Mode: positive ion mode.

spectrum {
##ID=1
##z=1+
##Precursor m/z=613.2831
126.022/422 [C2H8NO3S+]
208.064/145 [C7H14NO4S+]
209.132/161
227.143/167 [C16H19O+]
319.242/233
337.252/497
462.267/1000 [C22H40NO9+ (C4H9NOS2 lost)]
463.270/304
480.277/386 [C22H42NO10+ (C4H7NS2 lost)]
498.289/173 [C23H48NO6S2+ (C3HNO4 lost)]
}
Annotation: Tentatively 3-Sulfocholyltaurine, CC(CCC(=O)NCCS(=O)(=O)O)C1CCC2C3C(O)CC4CC(OS(=O)(=O)O)CCC4(C)C3CC(O)C12C or a related isomer (C26H45NO10S2, [M+NH4]+). Likely class: Steroids and steroid derivatives. RT 3.2 min.
Candidates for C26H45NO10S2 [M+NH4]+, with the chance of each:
3-Sulfocholyltaurine, CC(CCC(=O)NCCS(=O)(=O)O)C1CCC2C3C(O)CC4CC(OS(=O)(=O)O)CCC4(C)C3CC(O)C12C 0.28
CC(CCC(=O)NCCS(=O)(=O)O)C1CCC2C3C(OS(=O)(=O)O)CC4CC(O)CCC4(C)C3CC(O)C12C 0.14
CC(CCC(=O)NCCS(=O)(=O)O)C1CCC2C3C(O)CC4CC(O)CCC4(C)C3CC(OS(=O)(=O)O)C12C (in silico) 0.03
not listed 0.55

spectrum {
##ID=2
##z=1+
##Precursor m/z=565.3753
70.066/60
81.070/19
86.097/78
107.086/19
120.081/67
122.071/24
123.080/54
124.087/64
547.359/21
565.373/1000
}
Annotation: Small ions: 120.081 C8H10N+, 107.086 C8H11+, 86.097 C5H12N+, 81.070 C6H9+, 70.066 C4H8N+. Commonly read as 120.081 (phenylalanine immonium), 86.097 (leucine or isoleucine immonium), 70.066 (proline immonium), though other structures fit. RT 3.3 min.

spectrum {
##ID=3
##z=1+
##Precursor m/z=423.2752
95.085/423 [C7H11+]
126.022/833
135.080/683 [C9H11O+]
181.086/923 [C10H13O3+]
323.236/391 [C23H31O+ (CH8O5 lost)]
351.232/781 [C24H31O2+ (H8O4 lost)]
359.258/522 [C23H35O3+ (CH2O2 + H2O lost)]
369.242/1000 [C24H33O3+ (3 H2O lost)]
387.253/552 [C24H35O4+ (2 H2O lost)]
405.263/377 [C24H37O5+ (H2O lost)]
}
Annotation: C24H39O6+; most likely C24H38O6 as [M+H]+. No structure assigned. A better scan would help confirm this. RT 3.3 min.

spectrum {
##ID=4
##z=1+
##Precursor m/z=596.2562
126.022/997 [C2H8NO3S+]
159.117/191 [C12H15+]
199.148/208 [C15H19+]
208.064/252 [C7H14NO4S+]
209.133/278 [C16H17+]
227.143/241 [C16H19O+]
319.242/326 [C24H31+]
337.252/698 [C24H33O+]
462.267/1000 [C22H40NO9+ (C4H6OS2 lost)]
463.270/293
}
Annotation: Tentatively 3-Sulfocholyltaurine, CC(CCC(=O)NCCS(=O)(=O)O)C1CCC2C3C(O)CC4CC(OS(=O)(=O)O)CCC4(C)C3CC(O)C12C or a related isomer (C26H45NO10S2, [M+H]+). Likely class: Steroids and steroid derivatives. RT 3.3 min.
Candidates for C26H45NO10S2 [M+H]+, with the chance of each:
3-Sulfocholyltaurine, CC(CCC(=O)NCCS(=O)(=O)O)C1CCC2C3C(O)CC4CC(OS(=O)(=O)O)CCC4(C)C3CC(O)C12C 0.40
CC(CCC(=O)NCCS(=O)(=O)O)C1CCC2C3C(OS(=O)(=O)O)CC4CC(O)CCC4(C)C3CC(O)C12C 0.13
CC(CCC(=O)NCCS(=O)(=O)O)C1CCC2C3C(OS(=O)(=O)O)C(O)C4CC(O)CCC4(C)C3CCC12C 0.06
not listed 0.41

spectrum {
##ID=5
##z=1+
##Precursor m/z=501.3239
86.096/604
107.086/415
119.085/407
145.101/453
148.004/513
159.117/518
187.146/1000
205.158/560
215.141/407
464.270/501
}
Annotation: Small ions: 159.117 C12H15+, 145.101 C11H13+, 119.085 C9H11+, 107.086 C8H11+, 86.096 C5H12N+. Commonly read as 86.096 (leucine or isoleucine immonium), though other structures fit. RT 3.3 min.

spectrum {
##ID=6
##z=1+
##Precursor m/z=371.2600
81.070/154 [C6H9+]
95.086/191 [C7H11+]
149.012/193
157.101/191 [C12H13+]
159.117/158 [C12H15+]
211.148/172 [C16H19+ (C8H16O3 lost)]
335.237/203 [C24H31O+ (2 H2O lost)]
353.248/1000 [C24H33O2+ (H2O lost)]
354.251/368
371.259/695 [precursor]
}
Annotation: Best ion formula, uncertain: C24H35O3+. RT 3.3 min.

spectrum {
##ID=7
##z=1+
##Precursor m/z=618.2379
148.004/1000
359.235/45
395.256/284
396.258/58
484.247/189
502.260/178
503.263/69
520.272/237 [C26H43NNaO6S+ (H2O4S lost)]
521.273/66
538.280/40 [C26H45NNaO7S+ (SO3 lost)]
}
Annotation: Tentatively 3-Sulfocholyltaurine, CC(CCC(=O)NCCS(=O)(=O)O)C1CCC2C3C(O)CC4CC(OS(=O)(=O)O)CCC4(C)C3CC(O)C12C or a related isomer (C26H45NO10S2, [M+Na]+). Likely class: Steroids and steroid derivatives. RT 3.4 min.
Candidates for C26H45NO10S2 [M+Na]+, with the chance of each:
3-Sulfocholyltaurine, CC(CCC(=O)NCCS(=O)(=O)O)C1CCC2C3C(O)CC4CC(OS(=O)(=O)O)CCC4(C)C3CC(O)C12C 0.14
CC(CCC(=O)NCCS(=O)(=O)O)C1CCC2C3C(OS(=O)(=O)O)CC4CC(O)CCC4(C)C3CC(O)C12C 0.09
CC(CCC(=O)NCCS(=O)(=O)O)C1CCC2C3C(OS(=O)(=O)O)C(O)C4CC(O)CCC4(C)C3CCC12C 0.07
not listed 0.70

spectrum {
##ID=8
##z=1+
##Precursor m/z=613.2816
126.022/411 [C2H8NO3S+]
208.064/127 [C7H14NO4S+]
209.133/150
227.143/156 [C16H19O+]
319.242/219
337.252/491
462.267/1000 [C22H40NO9+ (C4H9NOS2 lost)]
463.270/345
480.277/361 [C22H42NO10+ (C4H7NS2 lost)]
498.289/159 [C23H48NO6S2+ (C3HNO4 lost)]
}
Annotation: Tentatively 3-Sulfocholyltaurine, CC(CCC(=O)NCCS(=O)(=O)O)C1CCC2C3C(O)CC4CC(OS(=O)(=O)O)CCC4(C)C3CC(O)C12C or a related isomer (C26H45NO10S2, [M+NH4]+). Likely class: Steroids and steroid derivatives. RT 3.4 min.
Candidates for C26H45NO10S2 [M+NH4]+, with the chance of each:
3-Sulfocholyltaurine, CC(CCC(=O)NCCS(=O)(=O)O)C1CCC2C3C(O)CC4CC(OS(=O)(=O)O)CCC4(C)C3CC(O)C12C 0.28
CC(CCC(=O)NCCS(=O)(=O)O)C1CCC2C3C(OS(=O)(=O)O)CC4CC(O)CCC4(C)C3CC(O)C12C 0.14
CC(CCC(=O)NCCS(=O)(=O)O)C1CCC2C3C(O)CC4CC(O)CCC4(C)C3CC(OS(=O)(=O)O)C12C (in silico) 0.03
not listed 0.55

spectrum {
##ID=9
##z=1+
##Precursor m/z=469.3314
95.085/145 [C7H11+]
107.086/145 [C8H11+]
109.101/122 [C8H13+]
119.086/178 [C9H11+]
145.101/116 [C11H13+]
159.117/138 [C12H15+]
173.132/119 [C13H17+]
187.148/132 [C14H19+]
201.164/153 [C15H21+]
345.145/1000
}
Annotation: The ion is C30H45O4+. Likely class: Prenol lipids. RT 3.4 min.

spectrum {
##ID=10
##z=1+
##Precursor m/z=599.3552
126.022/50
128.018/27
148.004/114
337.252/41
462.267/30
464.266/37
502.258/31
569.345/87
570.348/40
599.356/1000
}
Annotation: Losses from the precursor: CH2O to 569.345. RT 3.4 min.

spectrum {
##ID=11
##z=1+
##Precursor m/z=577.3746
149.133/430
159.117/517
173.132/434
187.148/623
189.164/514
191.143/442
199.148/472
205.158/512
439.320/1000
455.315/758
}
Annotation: Small ions: 173.132 C13H17+, 159.117 C12H15+, 149.133 C11H17+. Ranked ion formulas (unconfirmed): C33H53O8+, score 0.25. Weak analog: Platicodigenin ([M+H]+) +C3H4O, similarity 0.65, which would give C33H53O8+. RT 3.4 min.

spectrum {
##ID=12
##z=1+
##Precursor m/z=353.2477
56.965/168
97.991/120
223.143/341
232.148/431
241.154/169
301.671/148
310.676/287
322.185/271
335.237/297 [C24H31O+ (H2O lost)]
353.248/1000 [precursor]
}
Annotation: The ion is C24H33O2+. Likely class: Steroids and steroid derivatives. A better scan would help confirm this. RT 3.6 min.
Candidates, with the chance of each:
3,12-Diketocholanic acid, CC(CCC(=O)O)C1CCC2C3CCC4CC(=O)CCC4(C)C3CC(=O)C12C as [M+H-2H2O]+ 0.19
3-Oxo-5beta-chola-8(14),11-dien-24-oic Acid, CC(CCC(=O)O)C1CCC2=C3CCC4CC(=O)CCC4(C)C3C=CC21C as [M+H-H2O]+ 0.07
not listed 0.74

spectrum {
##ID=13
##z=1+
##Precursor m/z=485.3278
95.086/532 [C7H11+]
119.086/799 [C9H11+]
133.101/522 [C10H13+]
145.101/634 [C11H13+]
159.117/627 [C12H15+]
173.133/654 [C13H17+]
175.148/1000 [C13H19+]
187.148/910 [C14H19+]
189.164/594 [C14H21+]
201.164/989 [C15H21+]
}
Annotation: C30H45O5+; most likely C30H44O5 as [M+H]+. No structure assigned. RT 3.7 min.

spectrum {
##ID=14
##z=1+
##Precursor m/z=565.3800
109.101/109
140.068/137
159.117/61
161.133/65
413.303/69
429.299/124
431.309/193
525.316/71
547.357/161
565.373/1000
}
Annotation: Small ions: 161.133 C12H17+, 159.117 C12H15+, 109.101 C8H13+. RT 3.8 min.

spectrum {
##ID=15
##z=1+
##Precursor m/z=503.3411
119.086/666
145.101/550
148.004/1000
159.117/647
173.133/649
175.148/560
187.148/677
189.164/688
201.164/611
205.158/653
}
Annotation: Small ions: 173.133 C13H17+, 159.117 C12H15+, 145.101 C11H13+, 119.086 C9H11+. RT 3.8 min.

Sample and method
Species: Mus musculus
Instrument: Q Exactive
Study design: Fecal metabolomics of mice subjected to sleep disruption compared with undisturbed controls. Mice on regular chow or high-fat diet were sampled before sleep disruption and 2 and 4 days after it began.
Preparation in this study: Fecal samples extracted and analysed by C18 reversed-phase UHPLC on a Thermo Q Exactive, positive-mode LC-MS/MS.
Sample metadata: strain: C57BL/6N; method: C18 RP UHPLC, Q Exactive, positive mode; medium: high-fat diet; latitude and longitude as deposited: 42.06 N, 87.67 W; time: before sleep disruption; treatment: sleep disruption; material: feces
Project: ONR MouseStudy
